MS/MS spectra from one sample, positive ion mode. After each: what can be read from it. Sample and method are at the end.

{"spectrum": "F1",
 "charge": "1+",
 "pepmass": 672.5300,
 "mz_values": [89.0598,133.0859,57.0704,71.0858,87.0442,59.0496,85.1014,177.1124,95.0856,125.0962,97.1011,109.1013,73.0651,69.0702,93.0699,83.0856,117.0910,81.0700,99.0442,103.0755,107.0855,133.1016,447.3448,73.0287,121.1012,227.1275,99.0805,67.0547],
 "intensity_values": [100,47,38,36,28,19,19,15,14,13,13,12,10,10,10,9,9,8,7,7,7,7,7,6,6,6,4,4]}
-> Tentatively CCCCCCCCCCCCCCOCCOCCOCCOCCOCCOCCOCCOCCOCCOCCO or a related isomer (C34H70O11, [M+NH4]+). It comes off at 305 s.
Candidates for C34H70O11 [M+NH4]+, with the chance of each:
- CCCCCCCCCCCCCCOCCOCCOCCOCCOCCOCCOCCOCCOCCOCCO 22%
- CCCCCCCCCCCCOCC(C)OCC(C)OCCOCCOCCOCCOCCOCCOCCOCCO (in silico) 4%
- not listed 74%
Peak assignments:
- 227.1275 = C12H19O4+
- 177.1124 = C8H17O4+
- 133.1016 = C10H13+
- 133.0859 = C6H13O3+
- 125.0962 = C8H13O+
- 121.1012 = C9H13+
- 117.0910 = C6H13O2+
- 109.1013 = C8H13+
- 107.0855 = C8H11+
- 103.0755 = C5H11O2+
- 99.0805 = C6H11O+
- 99.0442 = C5H7O2+
- 97.1011 = C7H13+
- 95.0856 = C7H11+
- 93.0699 = C7H9+
- 89.0598 = C4H9O2+
- 87.0442 = C4H7O2+
- 85.1014 = C6H13+
- 83.0856 = C6H11+
- 81.0700 = C6H9+
- 73.0651 = C4H9O+
- 73.0287 = C3H5O2+
- 71.0858 = C5H11+
- 69.0702 = C5H9+
- 59.0496 = C3H7O+
- 57.0704 = C4H9+

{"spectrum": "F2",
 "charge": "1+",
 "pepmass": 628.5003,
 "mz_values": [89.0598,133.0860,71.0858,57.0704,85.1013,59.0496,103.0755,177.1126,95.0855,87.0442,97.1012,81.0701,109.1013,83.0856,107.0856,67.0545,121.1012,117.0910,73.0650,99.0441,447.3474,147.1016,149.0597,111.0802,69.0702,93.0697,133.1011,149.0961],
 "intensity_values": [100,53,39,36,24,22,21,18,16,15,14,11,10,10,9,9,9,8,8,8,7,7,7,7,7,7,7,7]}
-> Ion C32H70NO10+, likely [M+NH4]+ of C32H66O10; structure open. Likely class: Organooxygen compounds. It comes off at 306 s.
Candidates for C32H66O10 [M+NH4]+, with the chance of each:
- CCCCCCCCCCCCCCOCCOCCOCCOCCOCCOCCOCCOCCOCCO 50%
- not listed 50%
Peak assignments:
- 177.1126 = C8H17O4+
- 149.0961 = C10H13O+
- 149.0597 = C9H9O2+
- 147.1016 = C7H15O3+
- 133.1011 = C10H13+
- 133.0860 = C6H13O3+
- 121.1012 = C9H13+
- 117.0910 = C6H13O2+
- 111.0802 = C7H11O+
- 109.1013 = C8H13+
- 107.0856 = C8H11+
- 103.0755 = C5H11O2+
- 99.0441 = C5H7O2+
- 97.1012 = C7H13+
- 95.0855 = C7H11+
- 93.0697 = C7H9+
- 89.0598 = C4H9O2+
- 87.0442 = C4H7O2+
- 85.1013 = C6H13+
- 83.0856 = C6H11+
- 81.0701 = C6H9+
- 73.0650 = C4H9O+
- 71.0858 = C5H11+
- 69.0702 = C5H9+
- 67.0545 = C5H7+
- 59.0496 = C3H7O+
- 57.0704 = C4H9+

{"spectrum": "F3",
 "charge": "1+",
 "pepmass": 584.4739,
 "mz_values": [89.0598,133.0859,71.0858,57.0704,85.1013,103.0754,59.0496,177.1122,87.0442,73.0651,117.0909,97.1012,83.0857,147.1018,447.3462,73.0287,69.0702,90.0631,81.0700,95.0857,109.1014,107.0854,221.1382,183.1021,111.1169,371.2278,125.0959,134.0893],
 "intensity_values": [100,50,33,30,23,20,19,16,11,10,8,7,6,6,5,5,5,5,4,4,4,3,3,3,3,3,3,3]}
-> Tentatively CCCCCCCCCCCCCCOCCOCCOCCOCCOCCOCCOCCOCCO or a related isomer (C30H62O9, [M+NH4]+). Likely class: Organooxygen compounds. It comes off at 307 s.
Candidates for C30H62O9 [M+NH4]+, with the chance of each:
- CCCCCCCCCCCCCCOCCOCCOCCOCCOCCOCCOCCOCCO 57%
- not listed 43%
Peak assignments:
- 177.1122 = C8H17O4+
- 147.1018 = C7H15O3+
- 133.0859 = C6H13O3+
- 117.0909 = C6H13O2+
- 103.0754 = C5H11O2+
- 97.1012 = C7H13+
- 95.0857 = C7H11+
- 89.0598 = C4H9O2+
- 87.0442 = C4H7O2+
- 85.1013 = C6H13+
- 83.0857 = C6H11+
- 81.0700 = C6H9+
- 73.0651 = C4H9O+
- 73.0287 = C3H5O2+
- 71.0858 = C5H11+
- 69.0702 = C5H9+
- 59.0496 = C3H7O+
- 57.0704 = C4H9+

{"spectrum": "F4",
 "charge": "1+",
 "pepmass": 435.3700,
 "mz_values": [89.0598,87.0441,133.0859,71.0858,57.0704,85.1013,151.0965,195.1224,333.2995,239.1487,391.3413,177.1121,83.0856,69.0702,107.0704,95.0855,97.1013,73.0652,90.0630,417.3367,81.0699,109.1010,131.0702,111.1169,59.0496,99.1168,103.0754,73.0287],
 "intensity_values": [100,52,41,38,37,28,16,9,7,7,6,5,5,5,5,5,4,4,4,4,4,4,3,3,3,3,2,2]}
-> Tentatively CCCCCCCCCCCCCCOCCOCCOCCOCCOCCO or a related isomer (C24H50O6, [M+H]+). Likely class: Organooxygen compounds. It comes off at 308 s.
Candidates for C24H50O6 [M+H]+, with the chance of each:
- CCCCCCCCCCCCCCOCCOCCOCCOCCOCCO 52%
- not listed 48%
Peak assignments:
- 391.3413 = C22H47O5+ (C2H4O lost)
- 333.2995 = C19H41O4+
- 239.1487 = C10H23O6+
- 195.1224 = C8H19O5+
- 151.0965 = C6H15O4+
- 107.0704 = C4H11O3+
- 97.1013 = C7H13+
- 95.0855 = C7H11+
- 87.0441 = C4H7O2+
- 85.1013 = C6H13+
- 83.0856 = C6H11+
- 71.0858 = C5H11+
- 69.0702 = C5H9+
- 57.0704 = C4H9+

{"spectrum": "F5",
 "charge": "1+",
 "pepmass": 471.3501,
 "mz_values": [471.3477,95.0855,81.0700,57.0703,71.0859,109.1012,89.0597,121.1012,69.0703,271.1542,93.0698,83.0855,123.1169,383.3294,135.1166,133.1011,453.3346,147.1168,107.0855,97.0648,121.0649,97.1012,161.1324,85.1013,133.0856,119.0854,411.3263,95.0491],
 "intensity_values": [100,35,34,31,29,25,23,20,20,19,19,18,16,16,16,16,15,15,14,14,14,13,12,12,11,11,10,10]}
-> By mass alone: 161.1324 C12H17+, 147.1168 C11H15+, 135.1166 C10H15+, 133.1011 C10H13+, 123.1169 C9H15+, 121.1012 C9H13+, 119.0854 C9H11+, 109.1012 C8H13+, 107.0855 C8H11+, 97.1012 C7H13+, 95.0855 C7H11+, 93.0698 C7H9+, 89.0597 C4H9O2+, 85.1013 C6H13+, 83.0855 C6H11+, 81.0700 C6H9+, 71.0859 C5H11+, 69.0703 C5H9+, 57.0703 C4H9+. Often a marker: 89.0597 (polyethylene glycol unit); isomers are possible. Formula: undetermined. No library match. It comes off at 310 s.

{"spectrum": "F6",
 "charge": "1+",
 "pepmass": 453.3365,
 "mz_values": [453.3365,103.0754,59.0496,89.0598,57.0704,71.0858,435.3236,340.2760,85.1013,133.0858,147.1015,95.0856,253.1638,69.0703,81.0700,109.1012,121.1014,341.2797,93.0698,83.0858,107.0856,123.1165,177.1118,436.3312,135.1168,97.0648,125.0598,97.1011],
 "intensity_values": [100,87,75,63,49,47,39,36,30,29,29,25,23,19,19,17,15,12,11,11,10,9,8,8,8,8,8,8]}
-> Ion formula probably C30H45O3+. A better scan would help confirm this. It comes off at 312 s.
Peak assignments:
- 453.3365 = C30H45O3+ precursor
- 435.3236 = C30H43O2+ (H2O lost)
- 340.2760 = C24H36O+•
- 147.1015 = C7H15O3+
- 135.1168 = C10H15+
- 125.0598 = C7H9O2+
- 123.1165 = C9H15+
- 121.1014 = C9H13+
- 109.1012 = C8H13+
- 107.0856 = C8H11+
- 103.0754 = C5H11O2+
- 97.1011 = C7H13+
- 97.0648 = C6H9O+
- 95.0856 = C7H11+
- 93.0698 = C7H9+
- 85.1013 = C6H13+
- 83.0858 = C6H11+
- 81.0700 = C6H9+
- 71.0858 = C5H11+
- 69.0703 = C5H9+
- 59.0496 = C3H7O+
- 57.0704 = C4H9+

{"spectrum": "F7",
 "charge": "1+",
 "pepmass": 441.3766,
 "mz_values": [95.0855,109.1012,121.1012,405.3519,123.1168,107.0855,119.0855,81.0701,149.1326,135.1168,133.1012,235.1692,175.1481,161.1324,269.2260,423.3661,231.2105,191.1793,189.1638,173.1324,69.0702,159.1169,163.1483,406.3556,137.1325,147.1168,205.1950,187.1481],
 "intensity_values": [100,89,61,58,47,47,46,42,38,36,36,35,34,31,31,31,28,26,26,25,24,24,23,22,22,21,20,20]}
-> Mass differences fit H2O to 423.3661. By mass alone: 173.1324 C13H17+, 163.1483 C12H19+, 161.1324 C12H17+, 159.1169 C12H15+, 149.1326 C11H17+, 147.1168 C11H15+, 137.1325 C10H17+, 135.1168 C10H15+, 133.1012 C10H13+, 123.1168 C9H15+, 121.1012 C9H13+, 119.0855 C9H11+, 109.1012 C8H13+, 107.0855 C8H11+, 95.0855 C7H11+, 81.0701 C6H9+, 69.0702 C5H9+. Formula: undetermined. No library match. It comes off at 319 s.

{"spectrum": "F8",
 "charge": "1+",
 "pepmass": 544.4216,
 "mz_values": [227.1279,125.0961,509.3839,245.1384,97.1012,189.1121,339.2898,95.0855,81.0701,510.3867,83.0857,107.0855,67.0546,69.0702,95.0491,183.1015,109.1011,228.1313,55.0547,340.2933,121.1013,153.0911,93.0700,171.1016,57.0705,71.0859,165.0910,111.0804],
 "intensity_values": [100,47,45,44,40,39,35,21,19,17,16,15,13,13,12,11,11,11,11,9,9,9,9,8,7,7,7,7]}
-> Ion formula probably C30H58NO7+. It comes off at 323 s.
Peak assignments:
- 509.3839 = C30H53O6+ (H2O + NH3 lost)
- 339.2898 = C21H39O3+
- 245.1384 = C12H21O5+
- 227.1279 = C12H19O4+
- 189.1121 = C9H17O4+
- 183.1015 = C10H15O3+
- 171.1016 = C9H15O3+
- 165.0910 = C10H13O2+
- 153.0911 = C9H13O2+
- 125.0961 = C8H13O+
- 121.1013 = C9H13+
- 111.0804 = C7H11O+
- 109.1011 = C8H13+
- 107.0855 = C8H11+
- 97.1012 = C7H13+
- 95.0855 = C7H11+
- 95.0491 = C6H7O+
- 93.0700 = C7H9+
- 83.0857 = C6H11+
- 81.0701 = C6H9+
- 71.0859 = C5H11+
- 69.0702 = C5H9+
- 67.0546 = C5H7+
- 57.0705 = C4H9+
- 55.0547 = C4H7+

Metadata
Source: Homo sapiens
Acquired on: Q Exactive
Method: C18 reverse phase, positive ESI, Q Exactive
Time: day 3
Extract: ethanol-water (9:1)
Material: oral cavity swab
MassIVE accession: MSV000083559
